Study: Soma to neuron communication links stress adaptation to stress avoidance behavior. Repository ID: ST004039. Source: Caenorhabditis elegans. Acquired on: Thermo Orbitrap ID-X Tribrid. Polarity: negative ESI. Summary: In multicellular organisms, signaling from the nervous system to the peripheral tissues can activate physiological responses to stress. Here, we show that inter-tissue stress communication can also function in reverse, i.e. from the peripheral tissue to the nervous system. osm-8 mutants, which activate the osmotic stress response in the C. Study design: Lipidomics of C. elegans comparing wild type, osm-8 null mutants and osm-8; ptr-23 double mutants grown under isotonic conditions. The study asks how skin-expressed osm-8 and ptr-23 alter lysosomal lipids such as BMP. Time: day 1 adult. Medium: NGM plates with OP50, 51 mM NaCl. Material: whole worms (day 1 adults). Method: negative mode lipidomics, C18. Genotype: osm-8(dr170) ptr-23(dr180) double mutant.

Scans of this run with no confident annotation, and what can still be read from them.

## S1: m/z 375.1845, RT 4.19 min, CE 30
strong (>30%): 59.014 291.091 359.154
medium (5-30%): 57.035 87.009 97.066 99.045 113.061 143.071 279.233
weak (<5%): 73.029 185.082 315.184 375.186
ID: Candidate ion formulas, none certain: C18H31O6S- (83% of fragment height). The spectrum may be mixed.

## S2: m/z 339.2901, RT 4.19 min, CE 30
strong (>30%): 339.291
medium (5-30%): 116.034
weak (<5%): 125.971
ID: Ion formula C21H39O3-; adduct and structure open. This scan alone may not settle the call.

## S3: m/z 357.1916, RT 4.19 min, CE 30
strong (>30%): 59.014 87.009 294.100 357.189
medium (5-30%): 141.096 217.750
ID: Tentative composition C18H29O7-. The spectrum may be mixed.

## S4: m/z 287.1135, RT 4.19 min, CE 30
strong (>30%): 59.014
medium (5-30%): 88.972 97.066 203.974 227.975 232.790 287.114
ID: Tentative composition C13H19O7-.

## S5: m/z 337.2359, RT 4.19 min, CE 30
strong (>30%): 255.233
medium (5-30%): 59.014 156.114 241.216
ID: Tentative composition C18H34NaO4-. Another ion of the same compound would help confirm this.

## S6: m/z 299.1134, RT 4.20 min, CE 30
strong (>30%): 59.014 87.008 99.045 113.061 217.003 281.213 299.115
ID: Tentative composition C14H19O7-. This scan alone may not settle the call. The spectrum may be mixed.

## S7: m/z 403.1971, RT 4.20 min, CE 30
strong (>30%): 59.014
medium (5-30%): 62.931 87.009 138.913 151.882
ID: Ion formula C19H31O9-; adduct and structure open. This scan alone may not settle the call. The spectrum may be mixed.

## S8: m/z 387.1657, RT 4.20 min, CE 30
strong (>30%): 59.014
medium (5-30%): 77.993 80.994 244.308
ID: Tentative composition C18H27O9-. The spectrum may be mixed.

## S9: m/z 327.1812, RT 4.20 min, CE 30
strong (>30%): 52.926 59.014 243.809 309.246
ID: Tentative composition C17H27O6-. The spectrum may be mixed.

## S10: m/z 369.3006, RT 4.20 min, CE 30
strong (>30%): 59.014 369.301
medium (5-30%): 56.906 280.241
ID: Likely formula C22H42O4 ([M-H]-, ion C22H41O4-). The spectrum may be mixed.

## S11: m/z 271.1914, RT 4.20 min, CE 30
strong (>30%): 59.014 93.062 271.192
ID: Ion formula C15H27O4-; adduct and structure open. This scan alone may not settle the call. The spectrum may be mixed.

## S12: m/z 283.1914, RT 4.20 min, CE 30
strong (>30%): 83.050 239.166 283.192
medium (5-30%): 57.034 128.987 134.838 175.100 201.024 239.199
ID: Ion formula C16H27O4-; adduct and structure open. This scan alone may not settle the call. The spectrum may be mixed.

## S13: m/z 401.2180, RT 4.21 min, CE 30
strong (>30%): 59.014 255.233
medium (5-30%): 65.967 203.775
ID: Tentative composition C20H33O8-. The spectrum may be mixed.

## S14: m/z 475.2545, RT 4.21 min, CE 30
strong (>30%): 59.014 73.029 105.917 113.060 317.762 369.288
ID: Tentative composition C23H39O10-.

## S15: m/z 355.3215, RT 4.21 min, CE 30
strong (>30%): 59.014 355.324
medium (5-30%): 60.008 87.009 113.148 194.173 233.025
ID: Tentative composition C22H43O3-. This scan alone may not settle the call. The spectrum may be mixed.

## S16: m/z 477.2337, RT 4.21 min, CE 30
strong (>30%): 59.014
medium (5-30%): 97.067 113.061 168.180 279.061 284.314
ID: Tentative composition C22H37O11-. This scan alone may not settle the call.

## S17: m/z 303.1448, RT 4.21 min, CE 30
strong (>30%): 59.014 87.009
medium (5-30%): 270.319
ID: Tentative composition C14H23O7-. The spectrum may be mixed.

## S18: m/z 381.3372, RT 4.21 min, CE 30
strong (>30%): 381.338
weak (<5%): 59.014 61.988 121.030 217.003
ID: Ion formula C24H45O3-; adduct and structure open. This scan alone may not settle the call.

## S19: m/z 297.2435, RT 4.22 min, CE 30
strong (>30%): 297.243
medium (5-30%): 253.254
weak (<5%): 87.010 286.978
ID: Tentative composition C18H33O3-.
Possible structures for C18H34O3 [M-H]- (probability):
- 10-Oxooctadecanoic acid, CCCCCCCCC(=O)CCCCCCCCC(=O)O (0.23)
- none of these (0.77)
